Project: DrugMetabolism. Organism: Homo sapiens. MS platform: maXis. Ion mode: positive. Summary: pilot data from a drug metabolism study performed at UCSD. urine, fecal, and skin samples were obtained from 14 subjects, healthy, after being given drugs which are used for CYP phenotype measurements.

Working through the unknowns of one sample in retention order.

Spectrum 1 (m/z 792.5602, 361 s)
184.0724;999 [C5H15NO4P+]
651.5336;886 [C43H71O4+ loss of C2H8NO4P]
792.5714;273
185.0737;246
653.5441;180
788.6237;145
652.5371;125
789.8973;116
782.5882;111
131.0787;106
-> The ion is C45H79NO8P+. Likely class: Glycerophospholipids. This scan alone may not settle the call.

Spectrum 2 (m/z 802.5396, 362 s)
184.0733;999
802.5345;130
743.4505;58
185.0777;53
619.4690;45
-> Ion formula probably C44H78NNaO8P+. Likely class: Glycerophospholipids.

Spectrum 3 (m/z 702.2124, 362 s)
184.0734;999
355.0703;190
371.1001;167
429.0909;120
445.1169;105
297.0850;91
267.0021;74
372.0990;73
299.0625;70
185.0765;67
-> Reads as siloxane background ion. This scan alone may not settle the call.

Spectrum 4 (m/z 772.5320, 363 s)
772.5251;999 [C43H76NNaO7P+ precursor]
184.0739;859
769.5010;231
729.4911;191
769.5909;159
730.4825;154 [C40H70NNaO7P+ loss of C3H6]
627.5299;151
387.2928;150
635.5389;141 [C41H72NaO3+ loss of C2H4NO4P]
631.5103;132
-> Ion formula probably C43H76NNaO7P+. This ion alone may not settle the call.

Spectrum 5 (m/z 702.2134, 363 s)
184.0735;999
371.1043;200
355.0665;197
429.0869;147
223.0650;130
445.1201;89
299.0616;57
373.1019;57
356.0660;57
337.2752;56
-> Reads as siloxane background ion. This scan alone may not settle the call.

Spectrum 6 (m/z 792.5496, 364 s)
651.5317;999 [C43H71O4+ loss of C2H8NO4P]
184.0735;599
792.5543;353 [C45H79NO8P+ precursor]
652.5453;268
653.5438;151
341.3061;135
185.0855;128
125.0033;121
354.2832;115
789.6741;106
-> Ion formula probably C45H79NO8P+. Likely class: Glycerophospholipids.

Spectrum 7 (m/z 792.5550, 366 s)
651.5334;999 [C43H71O4+ loss of C2H8NO4P]
184.0742;729
792.5568;663 [C45H79NO8P+ precursor]
652.5356;540 [C39H75NO4P+ loss of C6H4O4]
653.5264;178
647.4953;172
185.0767;151
789.5256;127
788.5146;125
725.5607;123
-> Ion formula probably C45H79NO8P+. Likely class: Glycerophospholipids.

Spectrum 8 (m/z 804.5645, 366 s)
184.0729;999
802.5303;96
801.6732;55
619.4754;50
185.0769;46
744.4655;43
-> Ion formula probably C43H83NO10P+.

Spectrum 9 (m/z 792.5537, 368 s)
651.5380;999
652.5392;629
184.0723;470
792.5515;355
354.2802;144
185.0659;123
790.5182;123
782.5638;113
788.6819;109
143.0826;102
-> The ion is C45H79NO8P+.

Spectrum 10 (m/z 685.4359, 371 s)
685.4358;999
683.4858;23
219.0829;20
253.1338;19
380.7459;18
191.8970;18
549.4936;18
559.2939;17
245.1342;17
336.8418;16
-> The ion is C42H63NaO4P+. This ion alone may not settle the call.

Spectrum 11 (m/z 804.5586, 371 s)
184.0730;999
802.5392;159
804.5633;90
802.6862;56
621.4886;53
801.6978;47
185.0801;42 [C9H13O4+]
743.4582;35
619.4625;34
-> Probably PC 38:7, C46H78NO8P, as [M+H]+. This scan alone may not settle the call.

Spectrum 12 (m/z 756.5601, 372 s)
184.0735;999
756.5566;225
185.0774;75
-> A weak lead: PC 34:3, C42H78NO8P, [M+H]+. This scan alone may not settle the call.

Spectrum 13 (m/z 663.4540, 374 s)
663.4550;999 [C42H64O4P+ precursor]
495.2632;408 [C30H40O4P+ loss of C12H24]
551.3257;370 [C34H48O4P+ loss of C8H16]
607.3910;354 [C38H56O4P+ loss of C4H8]
496.2733;346
552.3336;278
440.1958;181
383.1381;159 [C22H24O4P+]
609.3629;159
100.1138;138
-> [M+H]+ of C42H63O4P; a weak lead is Tris(2,4-di-tert-butylphenyl)phosphate, CC(C)(C)c1ccc(OP(=O)(Oc2ccc(C(C)(C)C)cc2C(C)(C)C)Oc2ccc(C(C)(C)C)cc2C(C)(C)C)c(C(C)(C)C)c1 or something close to it. Likely class: Organic phosphoric acids and derivatives.
Candidates for C42H63O4P [M+H]+, with the chance of each: Tris(2,4-di-tert-butylphenyl)phosphate, CC(C)(C)c1ccc(OP(=O)(Oc2ccc(C(C)(C)C)cc2C(C)(C)C)Oc2ccc(C(C)(C)C)cc2C(C)(C)C)c(C(C)(C)C)c1 0.43; tris(2,6-ditert-butylphenyl) phosphate, CC(C)(C)c1cccc(C(C)(C)C)c1OP(=O)(Oc1c(C(C)(C)C)cccc1C(C)(C)C)Oc1c(C(C)(C)C)cccc1C(C)(C)C 0.05; none of these 0.52

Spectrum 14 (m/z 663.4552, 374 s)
551.3306;999 [C34H48O4P+ loss of C8H16]
495.2626;807 [C30H40O4P+ loss of C12H24]
607.3967;615
552.3314;493
608.3972;309
439.2064;279
496.2673;238
239.1261;119
497.2765;100 [C30H42O4P+ loss of C12H22]
219.2091;95 [C16H27+]
-> [M+H]+ of C42H63O4P, probably Tris(2,4-di-tert-butylphenyl)phosphate, CC(C)(C)c1ccc(OP(=O)(Oc2ccc(C(C)(C)C)cc2C(C)(C)C)Oc2ccc(C(C)(C)C)cc2C(C)(C)C)c(C(C)(C)C)c1. Likely class: Organic phosphoric acids and derivatives. This scan alone may not settle the call.
Candidates for C42H63O4P [M+H]+, with the chance of each: Tris(2,4-di-tert-butylphenyl)phosphate, CC(C)(C)c1ccc(OP(=O)(Oc2ccc(C(C)(C)C)cc2C(C)(C)C)Oc2ccc(C(C)(C)C)cc2C(C)(C)C)c(C(C)(C)C)c1 0.82; none of these 0.18

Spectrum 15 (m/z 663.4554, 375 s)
551.3305;999 [C34H48O4P+ loss of C8H16]
663.4515;793 [C42H64O4P+ precursor]
607.3969;775
495.2645;653 [C30H40O4P+ loss of C12H24]
552.3312;490
496.2715;387
608.3881;233
327.0765;167
609.3947;163
383.1414;144 [C22H24O4P+]
-> [M+H]+ of C42H63O4P, probably Tris(2,4-di-tert-butylphenyl)phosphate, CC(C)(C)c1ccc(OP(=O)(Oc2ccc(C(C)(C)C)cc2C(C)(C)C)Oc2ccc(C(C)(C)C)cc2C(C)(C)C)c(C(C)(C)C)c1. Likely class: Organic phosphoric acids and derivatives. This scan alone may not settle the call.
Candidates for C42H63O4P [M+H]+, with the chance of each: Tris(2,4-di-tert-butylphenyl)phosphate, CC(C)(C)c1ccc(OP(=O)(Oc2ccc(C(C)(C)C)cc2C(C)(C)C)Oc2ccc(C(C)(C)C)cc2C(C)(C)C)c(C(C)(C)C)c1 0.82; none of these 0.18

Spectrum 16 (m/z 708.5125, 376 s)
184.0776;999
663.4543;964 [C35H68O9P+ loss of C2H7N]
607.3943;748 [C31H60O9P+ loss of C6H15N]
551.3333;727 [C27H52O9P+ loss of C10H23N]
664.4502;678 [C34H67NO9P+ loss of C3H8]
708.5097;625 [C37H75NO9P+ precursor]
608.3907;564 [C30H59NO9P+ loss of C7H16]
185.0757;479
665.4644;430
705.5859;362
-> Ion formula probably C37H75NO9P+. This scan alone may not settle the call.

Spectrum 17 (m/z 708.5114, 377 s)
184.0722;999 [C5H15NO4P+]
663.4548;866 [C35H68O9P+ loss of C2H7N]
607.3939;742 [C31H60O9P+ loss of C6H15N]
495.2679;714 [C23H44O9P+]
551.3266;665 [C27H52O9P+ loss of C10H23N]
664.4628;500
708.5192;482 [C37H75NO9P+ precursor]
608.4016;349
439.1989;267
496.2650;245 [C22H43NO9P+]
-> Ion formula probably C37H75NO9P+. This scan alone may not settle the call.

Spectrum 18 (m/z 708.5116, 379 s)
663.4554;999 [C35H68O9P+ loss of C2H7N]
184.0744;884
664.4642;619
708.5085;501 [C37H75NO9P+ precursor]
185.0764;404
607.3925;331 [C31H60O9P+ loss of C6H15N]
551.3346;289 [C27H52O9P+ loss of C10H23N]
495.2675;262 [C23H44O9P+]
705.5777;250
608.3868;227 [C30H59NO9P+ loss of C7H16]
-> Ion formula probably C37H75NO9P+. Likely class: Glycerophospholipids. This scan alone may not settle the call.

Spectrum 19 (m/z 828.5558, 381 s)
828.5510;999 [C46H80NNaO8P+ precursor]
645.4857;462
184.0733;395
769.4685;318 [C43H71NaO8P+ loss of C3H9N]
770.4780;197
305.9835;172
825.4877;134
146.9816;107 [C2H5NaO4P+]
826.4884;101
646.4919;98
-> Ion formula probably C46H80NNaO8P+. This scan alone may not settle the call.

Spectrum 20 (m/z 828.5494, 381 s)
828.5538;999 [C46H80NNaO8P+ precursor]
184.0734;311
769.4778;248 [C43H71NaO8P+ loss of C3H9N]
645.4886;212
646.4944;190
305.9750;73 [C10H6NNaO7P+]
770.4842;73
166.0977;68
771.4830;66
146.9796;62
-> Ion formula probably C46H80NNaO8P+.

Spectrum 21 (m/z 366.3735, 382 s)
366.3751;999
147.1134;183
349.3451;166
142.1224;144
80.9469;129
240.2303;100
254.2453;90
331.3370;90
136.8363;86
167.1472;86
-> Ion formula probably C24H48NO+. This scan alone may not settle the call.

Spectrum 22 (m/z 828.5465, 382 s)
828.5555;999 [C48H79NO8P+ precursor]
184.0736;458
769.4818;291 [C45H70O8P+ loss of C3H9N]
645.4796;249
646.4990;234
624.5112;125
305.9812;107
770.4808;104
146.9805;101
165.1164;87
-> Ion formula probably C48H79NO8P+. This scan alone may not settle the call.

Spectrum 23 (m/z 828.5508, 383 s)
828.5504;999 [C46H80NNaO8P+ precursor]
645.4813;394
769.4821;319 [C43H71NaO8P+ loss of C3H9N]
184.0727;288
146.9816;178 [C2H5NaO4P+]
646.4929;130
770.4822;119
647.4971;83
623.5045;74
685.4401;71
-> C46H80NNaO8P+; most likely C46H80NO8P as [M+Na]+. No structure assigned. Likely class: Glycerophospholipids.

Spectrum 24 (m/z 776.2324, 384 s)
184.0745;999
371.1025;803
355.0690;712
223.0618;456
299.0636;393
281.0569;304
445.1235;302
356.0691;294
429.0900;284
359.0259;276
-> Reads as siloxane background ion.

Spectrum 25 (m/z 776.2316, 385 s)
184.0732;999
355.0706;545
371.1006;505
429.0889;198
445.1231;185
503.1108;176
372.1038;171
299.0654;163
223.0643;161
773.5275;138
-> Reads as siloxane background ion. This scan alone may not settle the call.

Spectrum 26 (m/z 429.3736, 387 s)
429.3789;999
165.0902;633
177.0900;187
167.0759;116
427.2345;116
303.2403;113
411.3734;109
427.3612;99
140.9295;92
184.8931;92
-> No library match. Ranked ion formulas (unconfirmed): C29H49O2+ (27% of fragment height).

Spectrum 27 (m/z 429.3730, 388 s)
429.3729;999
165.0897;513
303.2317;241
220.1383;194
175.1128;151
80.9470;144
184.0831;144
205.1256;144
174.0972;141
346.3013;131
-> Ion formula probably C29H49O2+.

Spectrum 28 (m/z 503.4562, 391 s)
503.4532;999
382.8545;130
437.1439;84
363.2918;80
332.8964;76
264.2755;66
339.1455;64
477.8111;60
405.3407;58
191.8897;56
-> The ion is C30H60N2NaO2+. This ion alone may not settle the call.

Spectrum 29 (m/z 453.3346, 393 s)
453.3357;999 [C30H45O3+ precursor]
187.0383;655 [C11H7O3+]
189.0431;54
332.1731;54
451.3016;45
205.0479;41
451.2252;41
188.0434;38
411.2953;36
284.8165;34
-> Ion formula probably C30H45O3+. This scan alone may not settle the call.

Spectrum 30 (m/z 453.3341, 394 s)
453.3347;999 [C30H45O3+ precursor]
187.0374;754 [C11H7O3+]
188.0405;151
451.2227;64
363.7971;50
184.0730;42
185.0739;40
304.0401;38
383.0019;34
414.9792;33
-> Ion formula probably C30H45O3+. This scan alone may not settle the call.

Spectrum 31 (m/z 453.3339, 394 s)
453.3334;999 [C30H45O3+ precursor]
187.0363;764 [C11H7O3+]
188.0426;96
121.0646;29
365.1551;28
186.9492;27
298.8777;24
-> Ion formula probably C30H45O3+. This scan alone may not settle the call.

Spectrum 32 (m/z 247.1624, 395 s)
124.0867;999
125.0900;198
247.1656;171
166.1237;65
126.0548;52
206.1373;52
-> The ion at 124.0867 would be the monomer if this is a proton-bound dimer. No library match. Ranked ion formulas (unconfirmed): C11H23N2O4+ (69% of fragment height).

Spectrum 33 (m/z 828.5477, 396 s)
828.5490;999 [C46H80NNaO8P+ precursor]
769.4809;330 [C43H71NaO8P+ loss of C3H9N]
184.0716;203
645.4834;153
770.4948;98
646.4832;91
146.9842;79 [C4H4O4P+]
647.4959;71
771.4902;57 [C43H73NaO8P+ loss of C3H7N]
825.4792;50
-> Ion formula probably C46H80NNaO8P+.

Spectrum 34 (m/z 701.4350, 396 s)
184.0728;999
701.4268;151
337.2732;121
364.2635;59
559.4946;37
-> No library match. Ranked ion formulas (unconfirmed): C37H62N2NaO9+ (65% of fragment height).
